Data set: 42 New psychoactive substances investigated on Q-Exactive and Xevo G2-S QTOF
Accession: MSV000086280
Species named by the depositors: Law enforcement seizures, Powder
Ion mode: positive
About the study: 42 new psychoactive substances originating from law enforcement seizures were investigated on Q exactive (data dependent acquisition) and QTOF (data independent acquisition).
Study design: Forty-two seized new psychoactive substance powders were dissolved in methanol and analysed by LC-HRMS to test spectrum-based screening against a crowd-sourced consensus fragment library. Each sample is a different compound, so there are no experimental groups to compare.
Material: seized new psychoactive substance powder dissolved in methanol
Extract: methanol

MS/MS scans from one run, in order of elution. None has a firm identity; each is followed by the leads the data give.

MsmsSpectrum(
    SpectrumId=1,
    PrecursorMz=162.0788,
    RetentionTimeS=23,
    peakList=[(120.056, 100, "C6H6N3+ loss of CH2N2"), (93.045, 71, "C5H5N2+ loss of C2H3N3"), (68.050, 44, "C4H6N+ loss of C3H2N4"), (121.064, 32), (96.045, 25), (79.030, 24, "C4H3N2+ loss of C3H5N3"), (119.062, 21), (95.061, 20, "C5H7N2+ loss of C2HN3"), (134.071, 19), (54.035, 16, "C3H4N+"), (92.050, 11), (111.056, 10), (69.045, 9, "C3H5N2+ loss of C4H3N3"), (107.061, 9, "C6H7N2+ loss of CHN3"), (67.031, 9, "C3H3N2+ loss of C4H5N3"), (81.045, 8, "C4H5N2+ loss of C3H3N3"), (108.056, 7, "C5H6N3+ loss of C2H2N2"), (66.035, 6, "C4H4N+ loss of C3H4N4"), (122.073, 5, "C6H8N3+ loss of CN2"), (105.046, 5, "C6H5N2+ loss of CH3N3"), (94.042, 4, "C4H4N3+ loss of C3H4N2"), (94.049, 3), (52.019, 2), (94.054, 2), (136.052, 2), (80.051, 2), (78.035, 2)]
)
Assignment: Best ion formula, uncertain: C7H8N5+. The call may need more than this one scan. (p = 0.56)

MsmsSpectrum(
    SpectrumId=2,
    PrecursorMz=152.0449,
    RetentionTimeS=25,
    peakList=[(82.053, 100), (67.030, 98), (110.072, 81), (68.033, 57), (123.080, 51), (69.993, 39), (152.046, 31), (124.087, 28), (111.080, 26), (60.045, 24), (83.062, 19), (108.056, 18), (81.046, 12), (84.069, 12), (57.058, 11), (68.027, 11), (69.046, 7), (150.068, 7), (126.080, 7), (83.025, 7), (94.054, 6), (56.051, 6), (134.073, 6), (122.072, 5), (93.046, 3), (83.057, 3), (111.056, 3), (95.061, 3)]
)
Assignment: Losses from the precursor: CO2 to 108.056. Low-mass fragments fit 83.062 C4H7N2+, 83.025 C3H3N2O+, 81.046 C4H5N2+, 69.046 C3H5N2+, 67.030 C3H3N2+, 60.045 C2H6NO+, 56.051 C3H6N+.

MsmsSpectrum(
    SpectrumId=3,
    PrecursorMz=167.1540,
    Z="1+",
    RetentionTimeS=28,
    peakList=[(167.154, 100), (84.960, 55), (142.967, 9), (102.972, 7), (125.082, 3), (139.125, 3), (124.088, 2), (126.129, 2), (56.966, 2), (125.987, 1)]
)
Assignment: Best ion formula, uncertain: C10H19N2+. The call may need more than this one scan.

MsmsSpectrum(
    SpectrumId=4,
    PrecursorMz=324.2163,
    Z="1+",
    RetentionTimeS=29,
    peakList=[(149.025, 100, "C8H5O3+"), (86.098, 30, "C5H12N+"), (74.098, 29, "C4H12N+"), (57.071, 14, "C4H9+"), (59.050, 12, "C3H7O+"), (89.061, 12), (84.082, 11, "C5H10N+"), (91.055, 11, "C7H7+"), (205.089, 10), (87.045, 9, "C4H7O2+"), (322.143, 9), (92.119, 9), (58.066, 8, "C3H8N+"), (322.260, 7), (281.878, 7), (186.161, 7), (150.029, 7), (86.093, 6)]
)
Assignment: Best ion formula, uncertain: C18H30NO4+. (p = 0.67)

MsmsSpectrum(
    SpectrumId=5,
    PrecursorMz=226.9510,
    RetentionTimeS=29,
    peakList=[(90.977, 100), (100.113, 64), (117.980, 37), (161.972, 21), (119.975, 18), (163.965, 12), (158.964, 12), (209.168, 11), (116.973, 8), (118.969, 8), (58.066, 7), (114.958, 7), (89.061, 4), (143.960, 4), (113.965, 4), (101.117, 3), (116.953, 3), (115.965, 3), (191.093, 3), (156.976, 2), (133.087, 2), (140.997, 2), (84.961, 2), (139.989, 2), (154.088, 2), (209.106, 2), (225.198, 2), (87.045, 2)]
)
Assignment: Likely inorganic or metal-containing ion. A better scan would help confirm this. (p = 0.78)

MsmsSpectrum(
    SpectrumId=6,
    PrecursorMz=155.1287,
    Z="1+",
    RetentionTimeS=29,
    peakList=[(155.129, 100, "precursor"), (112.087, 34, "C5H10N3+ loss of C2H5N"), (85.077, 21, "C4H9N2+ loss of C3H6N2"), (58.066, 5, "C3H8N+ loss of C4H7N3"), (113.092, 1), (86.081, 1)]
)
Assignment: Tentatively 1,3,6,8-tetrazatricyclo[4.3.1.13,8]undecane, C1CN2CN3CN1CN(C2)C3 or a related isomer (C7H14N4, [M+H]+). (p = 0.50).
Candidates, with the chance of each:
  1,3,6,8-tetrazatricyclo[4.3.1.13,8]undecane, C1CN2CN3CN1CN(C2)C3 as [M+H]+ 0.39
  2-methyl-1,3,5,7-tetrazatricyclo[3.3.1.13,7]decane, CC1N2CN3CN(C2)CN1C3 as [M+H]+ 0.08
  1-methyl-3,5,7-triaza-1-azoniatricyclo[3.3.1.13,7]decane, C[N+]12CN3CN(CN(C3)C1)C2 as [M]+ 0.05
  other 0.48

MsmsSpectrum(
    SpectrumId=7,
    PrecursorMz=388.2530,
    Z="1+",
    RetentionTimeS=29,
    peakList=[(89.060, 100, "C4H9O2+ from *CCOCCO"), (133.086, 51, "C6H13O3+ from *CCOCCOCCO"), (207.102, 40, "C12H15O3+"), (371.228, 40, "C16H35O9+ loss of NH3"), (87.045, 35, "C4H7O2+"), (177.130, 34, "C12H17O+"), (121.065, 26, "C8H9O+"), (177.114, 16, "C8H17O4+ from *CCOCCOCCOCCO"), (313.164, 12), (163.076, 12, "C10H11O2+"), (178.133, 11), (208.108, 11), (263.168, 9), (372.237, 8), (90.064, 7), (122.070, 5), (164.080, 3), (103.040, 3), (221.142, 3), (283.179, 3), (264.171, 2), (314.171, 2), (92.117, 2)]
)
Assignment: [M+NH4]+ of C16H34O9, probably Octaethylene glycol, OCCOCCOCCOCCOCCOCCOCCOCCO. (p = 0.83).
Candidates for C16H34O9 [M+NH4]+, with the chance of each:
  Octaethylene glycol, OCCOCCOCCOCCOCCOCCOCCOCCO 0.83
  other 0.17

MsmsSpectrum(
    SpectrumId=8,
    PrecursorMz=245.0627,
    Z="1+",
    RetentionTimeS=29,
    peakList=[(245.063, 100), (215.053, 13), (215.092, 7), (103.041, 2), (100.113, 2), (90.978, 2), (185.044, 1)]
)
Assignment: Losses from the precursor: CH2O to 215.053.

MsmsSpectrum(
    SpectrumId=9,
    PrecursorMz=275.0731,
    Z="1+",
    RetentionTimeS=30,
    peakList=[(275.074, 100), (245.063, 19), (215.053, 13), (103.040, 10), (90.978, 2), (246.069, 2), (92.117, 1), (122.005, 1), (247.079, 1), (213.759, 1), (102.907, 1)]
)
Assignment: Losses from the precursor: CH2O to 245.063, C2H4O2 to 215.053. Ranked ion formulas (unconfirmed): C15H15O3S+, score 0.64. Top candidate: [M+H]+ of C15H14O3S. If C15H15O3S+: main product ions: 247.079 C14H15O2S+, 245.063 C14H13O2S+, 215.053 C13H11OS+, 103.040 C4H7O3+.

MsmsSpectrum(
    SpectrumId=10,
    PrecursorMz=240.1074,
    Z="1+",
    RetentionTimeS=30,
    peakList=[(103.039, 100, "C4H7O3+"), (89.061, 50, "C4H9O2+"), (58.066, 21), (133.088, 16, "C6H13O3+"), (61.030, 8, "C2H5O2+"), (81.071, 5, "C6H9+"), (73.030, 4), (82.088, 3)]
)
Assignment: Best ion formula, uncertain: C8H18NO7+. The call may need more than this one scan. (p = 0.77)

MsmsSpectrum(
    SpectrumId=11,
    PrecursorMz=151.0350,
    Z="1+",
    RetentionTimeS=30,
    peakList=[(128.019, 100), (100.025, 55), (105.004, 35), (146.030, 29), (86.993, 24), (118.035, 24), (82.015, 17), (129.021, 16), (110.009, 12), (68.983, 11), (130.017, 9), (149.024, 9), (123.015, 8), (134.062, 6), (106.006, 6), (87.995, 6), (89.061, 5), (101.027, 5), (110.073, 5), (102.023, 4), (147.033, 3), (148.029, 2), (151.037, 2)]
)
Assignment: Reads as magnesium adduct ion (MgC5H7N2O2+). (p = 0.79)

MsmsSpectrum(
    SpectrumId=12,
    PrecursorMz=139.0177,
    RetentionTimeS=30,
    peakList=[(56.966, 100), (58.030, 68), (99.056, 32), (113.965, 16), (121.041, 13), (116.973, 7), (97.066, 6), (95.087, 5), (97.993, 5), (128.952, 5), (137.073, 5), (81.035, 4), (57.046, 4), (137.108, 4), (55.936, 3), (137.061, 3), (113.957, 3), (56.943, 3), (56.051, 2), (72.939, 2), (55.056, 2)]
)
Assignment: Reads as calcium adduct ion (CaC4H7N2O+). A better scan would help confirm this. (p = 0.77)

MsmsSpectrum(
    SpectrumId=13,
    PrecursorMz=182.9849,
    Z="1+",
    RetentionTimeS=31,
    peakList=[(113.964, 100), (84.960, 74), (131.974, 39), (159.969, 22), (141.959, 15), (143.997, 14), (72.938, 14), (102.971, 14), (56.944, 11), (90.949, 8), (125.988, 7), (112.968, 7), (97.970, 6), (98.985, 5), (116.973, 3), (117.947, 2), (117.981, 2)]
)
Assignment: Likely inorganic or metal-containing ion. (p = 0.80)

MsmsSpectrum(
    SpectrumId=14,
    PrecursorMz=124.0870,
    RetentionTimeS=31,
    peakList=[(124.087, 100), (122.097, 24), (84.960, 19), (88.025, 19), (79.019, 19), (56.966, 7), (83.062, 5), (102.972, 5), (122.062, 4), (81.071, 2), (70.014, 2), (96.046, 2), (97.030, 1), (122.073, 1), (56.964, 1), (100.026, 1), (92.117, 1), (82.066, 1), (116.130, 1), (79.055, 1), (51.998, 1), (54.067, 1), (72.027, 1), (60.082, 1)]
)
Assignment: Best ion formula, uncertain: C6H10N3+.

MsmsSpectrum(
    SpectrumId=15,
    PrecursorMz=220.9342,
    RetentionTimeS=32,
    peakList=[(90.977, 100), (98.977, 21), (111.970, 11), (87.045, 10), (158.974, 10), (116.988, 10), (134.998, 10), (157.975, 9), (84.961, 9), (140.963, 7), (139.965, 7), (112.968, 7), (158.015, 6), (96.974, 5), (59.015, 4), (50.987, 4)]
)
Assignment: Likely inorganic or metal-containing ion. (p = 0.80)
